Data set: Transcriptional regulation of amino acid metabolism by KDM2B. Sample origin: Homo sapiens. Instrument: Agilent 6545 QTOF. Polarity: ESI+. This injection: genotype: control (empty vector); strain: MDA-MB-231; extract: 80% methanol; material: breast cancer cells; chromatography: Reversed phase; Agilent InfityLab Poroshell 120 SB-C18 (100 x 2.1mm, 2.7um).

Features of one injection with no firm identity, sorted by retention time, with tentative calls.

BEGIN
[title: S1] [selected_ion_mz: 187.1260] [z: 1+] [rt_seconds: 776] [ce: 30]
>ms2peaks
67.0552, 5 [C5H7+]
69.0707, 5 [C5H9+]
81.0708, 6 [C6H9+]
83.0864, 17 [C6H11+]
88.0223, 100 [C3H6NS+ loss of C6H13N]
90.9040, 9
95.0863, 5 [C7H11+ loss of C2H8N2S]
105.0482, 5 [C3H9N2S+ loss of C6H10]
109.1018, 14 [C8H13+ loss of CH6N2S]
116.9526, 23
117.9600, 9
118.9671, 6
119.9754, 14
122.9304, 43
134.9629, 8
140.9407, 44
142.0694, 4 [C7H12NS+ loss of C2H7N]
145.9553, 6
152.1071, 7
154.9559, 8
163.9659, 7
187.1275, 88 [precursor]
END
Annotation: Tentatively 3-cyclohexyl-1,1-dimethylthiourea, CN(C)C(=S)NC1CCCCC1 (C9H18N2S, [M+H]+). Confidence 0.61.
Structure candidates for C9H18N2S [M+H]+, most likely first: 3-cyclohexyl-1,1-dimethylthiourea, CN(C)C(=S)NC1CCCCC1 0.61; other 0.39

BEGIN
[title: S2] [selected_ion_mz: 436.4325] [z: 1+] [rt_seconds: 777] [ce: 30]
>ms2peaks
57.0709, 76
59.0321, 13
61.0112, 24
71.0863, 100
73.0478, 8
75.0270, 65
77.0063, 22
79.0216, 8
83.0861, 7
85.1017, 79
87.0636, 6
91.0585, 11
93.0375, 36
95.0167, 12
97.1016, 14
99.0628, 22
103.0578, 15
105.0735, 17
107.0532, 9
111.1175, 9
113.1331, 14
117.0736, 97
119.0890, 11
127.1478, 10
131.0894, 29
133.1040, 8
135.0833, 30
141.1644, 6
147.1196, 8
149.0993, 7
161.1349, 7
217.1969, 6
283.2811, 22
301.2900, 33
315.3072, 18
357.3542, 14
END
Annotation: Fragments with one fitting formula: 141.1644 C10H21+, 113.1331 C8H17+, 111.1175 C8H15+, 97.1016 C7H13+, 85.1017 C6H13+, 83.0861 C6H11+, 71.0863 C5H11+. No confident formula. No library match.

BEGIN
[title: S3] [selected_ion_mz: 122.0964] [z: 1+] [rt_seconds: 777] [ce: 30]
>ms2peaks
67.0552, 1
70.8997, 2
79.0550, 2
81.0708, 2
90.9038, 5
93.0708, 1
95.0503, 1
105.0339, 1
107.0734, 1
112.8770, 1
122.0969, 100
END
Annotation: Ion formula C8H12N+; adduct and structure open.

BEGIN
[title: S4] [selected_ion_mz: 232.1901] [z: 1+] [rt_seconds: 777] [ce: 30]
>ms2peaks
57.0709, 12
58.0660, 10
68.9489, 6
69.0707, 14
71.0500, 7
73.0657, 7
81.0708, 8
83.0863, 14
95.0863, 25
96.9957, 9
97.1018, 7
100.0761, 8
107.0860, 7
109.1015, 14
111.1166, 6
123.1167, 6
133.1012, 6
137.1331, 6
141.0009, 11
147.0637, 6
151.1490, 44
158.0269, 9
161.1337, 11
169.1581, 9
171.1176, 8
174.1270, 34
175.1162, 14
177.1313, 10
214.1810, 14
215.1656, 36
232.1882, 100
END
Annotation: Precursor loses NH3 to 215.1656, H2O to 214.1810. Fragments with one fitting formula: 100.0761 C5H10NO+, 97.1018 C7H13+, 83.0863 C6H11+, 71.0500 C4H7O+. No confident formula. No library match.

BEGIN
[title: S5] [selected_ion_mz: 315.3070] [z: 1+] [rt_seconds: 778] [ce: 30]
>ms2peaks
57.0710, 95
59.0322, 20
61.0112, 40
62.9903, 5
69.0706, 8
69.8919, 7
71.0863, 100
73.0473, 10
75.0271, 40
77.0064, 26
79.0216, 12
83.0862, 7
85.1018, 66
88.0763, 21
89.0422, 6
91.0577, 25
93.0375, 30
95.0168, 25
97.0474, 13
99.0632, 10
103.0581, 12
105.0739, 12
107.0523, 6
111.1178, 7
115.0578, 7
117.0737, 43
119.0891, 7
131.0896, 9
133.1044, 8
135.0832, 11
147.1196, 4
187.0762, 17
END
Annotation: Fragments with one fitting formula: 88.0763 C4H10NO+, 85.1018 C6H13+, 83.0862 C6H11+, 71.0863 C5H11+, 69.0706 C5H9+. No confident formula. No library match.

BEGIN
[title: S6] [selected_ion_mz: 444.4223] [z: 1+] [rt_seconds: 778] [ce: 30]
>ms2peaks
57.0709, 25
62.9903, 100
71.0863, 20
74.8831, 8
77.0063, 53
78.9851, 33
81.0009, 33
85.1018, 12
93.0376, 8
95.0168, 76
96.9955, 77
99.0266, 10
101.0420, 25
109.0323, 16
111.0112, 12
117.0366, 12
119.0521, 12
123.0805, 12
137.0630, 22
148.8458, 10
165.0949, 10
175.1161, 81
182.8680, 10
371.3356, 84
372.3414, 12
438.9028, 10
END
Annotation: Fragments with one fitting formula: 123.0805 C8H11O+, 85.1018 C6H13+, 71.0863 C5H11+. Formula candidates: C27H58NOS+ (score 0.10, explains 46%). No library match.

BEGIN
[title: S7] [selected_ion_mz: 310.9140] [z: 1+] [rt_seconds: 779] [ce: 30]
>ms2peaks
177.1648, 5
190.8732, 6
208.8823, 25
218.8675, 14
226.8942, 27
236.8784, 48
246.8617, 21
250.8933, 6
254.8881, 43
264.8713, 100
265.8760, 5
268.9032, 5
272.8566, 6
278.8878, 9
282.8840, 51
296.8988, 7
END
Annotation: Reads as inorganic or metal-containing ion. Confidence 0.80.

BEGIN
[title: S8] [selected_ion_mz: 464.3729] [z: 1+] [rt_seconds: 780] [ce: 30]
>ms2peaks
54.0513, 10
57.0705, 19 [C4H9+]
71.0863, 46 [C5H11+]
81.0708, 17 [C6H9+]
83.0496, 100 [C5H7O+]
85.1018, 37 [C6H13+]
88.0763, 38 [C4H10NO+]
93.8817, 12
97.0655, 16 [C6H9O+]
98.0967, 13 [C6H12N+]
116.0711, 10 [C5H10NO2+]
123.0805, 13 [C8H11O+]
149.0233, 45 [C8H5O3+]
158.1174, 21 [C8H16NO2+]
308.8141, 11
376.2561, 22
377.2619, 12
444.0583, 12
END
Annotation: Ion formula probably C28H50NO4+. Confidence 0.62.

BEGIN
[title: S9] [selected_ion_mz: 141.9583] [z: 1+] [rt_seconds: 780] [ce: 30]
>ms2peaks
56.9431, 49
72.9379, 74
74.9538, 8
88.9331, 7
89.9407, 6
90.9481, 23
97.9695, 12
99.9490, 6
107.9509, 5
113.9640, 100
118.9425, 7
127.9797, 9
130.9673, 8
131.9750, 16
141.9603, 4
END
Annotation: Reads as inorganic or metal-containing ion. Confidence 0.80.

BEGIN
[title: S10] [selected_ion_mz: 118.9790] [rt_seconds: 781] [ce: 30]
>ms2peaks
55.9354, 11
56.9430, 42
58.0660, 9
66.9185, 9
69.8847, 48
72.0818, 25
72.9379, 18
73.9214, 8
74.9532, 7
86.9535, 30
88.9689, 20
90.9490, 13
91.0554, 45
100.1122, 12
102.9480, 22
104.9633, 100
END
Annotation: Reads as inorganic or metal-containing ion. Confidence 0.80.

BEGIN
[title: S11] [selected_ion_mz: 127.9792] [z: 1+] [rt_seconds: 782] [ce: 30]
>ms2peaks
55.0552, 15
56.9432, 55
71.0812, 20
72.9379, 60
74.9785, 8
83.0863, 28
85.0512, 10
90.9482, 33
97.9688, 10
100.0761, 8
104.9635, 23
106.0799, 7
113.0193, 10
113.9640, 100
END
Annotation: Reads as inorganic or metal-containing ion. Confidence 0.80.

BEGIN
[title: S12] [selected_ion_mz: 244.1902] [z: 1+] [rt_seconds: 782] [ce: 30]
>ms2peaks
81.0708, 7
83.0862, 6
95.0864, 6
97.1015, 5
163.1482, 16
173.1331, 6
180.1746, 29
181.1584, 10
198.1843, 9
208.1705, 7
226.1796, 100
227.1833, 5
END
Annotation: Ion C13H26NO3+, likely [M+H]+ of C13H25NO3; structure open.

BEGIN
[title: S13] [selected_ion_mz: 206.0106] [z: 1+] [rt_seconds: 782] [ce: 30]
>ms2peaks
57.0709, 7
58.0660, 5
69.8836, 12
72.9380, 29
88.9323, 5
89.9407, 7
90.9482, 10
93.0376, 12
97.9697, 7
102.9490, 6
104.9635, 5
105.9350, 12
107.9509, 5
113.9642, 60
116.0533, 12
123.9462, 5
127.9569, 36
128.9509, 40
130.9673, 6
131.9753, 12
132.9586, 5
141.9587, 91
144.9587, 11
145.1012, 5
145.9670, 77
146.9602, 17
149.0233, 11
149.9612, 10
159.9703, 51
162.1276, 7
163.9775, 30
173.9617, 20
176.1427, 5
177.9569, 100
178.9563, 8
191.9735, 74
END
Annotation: Reads as inorganic or metal-containing ion. Confidence 0.80.

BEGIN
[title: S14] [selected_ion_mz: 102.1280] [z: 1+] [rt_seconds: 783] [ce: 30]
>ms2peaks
57.0709, 1 [C4H9+ loss of C2H7N]
58.0660, 5 [C3H8N+ loss of C3H8]
72.0817, 2 [C4H10N+ loss of C2H6]
74.0972, 13 [C4H12N+ loss of C2H4]
102.1286, 100 [precursor]
END
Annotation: Likely Triethylamine, CCN(CC)CC (C6H15N, [M+H]+). Likely class: Organonitrogen compounds. Confidence 0.78.
Structure candidates for C6H15N [M+H]+, most likely first: Triethylamine, CCN(CC)CC 0.78; other 0.22

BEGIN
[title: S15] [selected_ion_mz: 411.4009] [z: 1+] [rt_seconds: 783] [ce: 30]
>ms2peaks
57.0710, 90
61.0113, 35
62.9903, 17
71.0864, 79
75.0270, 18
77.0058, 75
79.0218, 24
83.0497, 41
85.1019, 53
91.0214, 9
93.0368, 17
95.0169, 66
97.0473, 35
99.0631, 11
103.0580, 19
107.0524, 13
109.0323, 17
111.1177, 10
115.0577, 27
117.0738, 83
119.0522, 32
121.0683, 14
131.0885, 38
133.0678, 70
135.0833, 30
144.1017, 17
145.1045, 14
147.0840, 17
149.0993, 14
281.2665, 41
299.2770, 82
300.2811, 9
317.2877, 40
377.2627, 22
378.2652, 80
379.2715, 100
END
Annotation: Fragments with one fitting formula: 111.1177 C8H15+, 85.1019 C6H13+, 83.0497 C5H7O+. No confident formula. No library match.

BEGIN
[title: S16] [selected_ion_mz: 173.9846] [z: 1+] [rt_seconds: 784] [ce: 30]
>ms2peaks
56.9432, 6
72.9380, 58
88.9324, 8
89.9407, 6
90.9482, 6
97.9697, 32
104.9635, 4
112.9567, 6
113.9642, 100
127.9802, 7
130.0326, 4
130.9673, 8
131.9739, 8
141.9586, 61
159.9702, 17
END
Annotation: Reads as inorganic or metal-containing ion. Confidence 0.80.
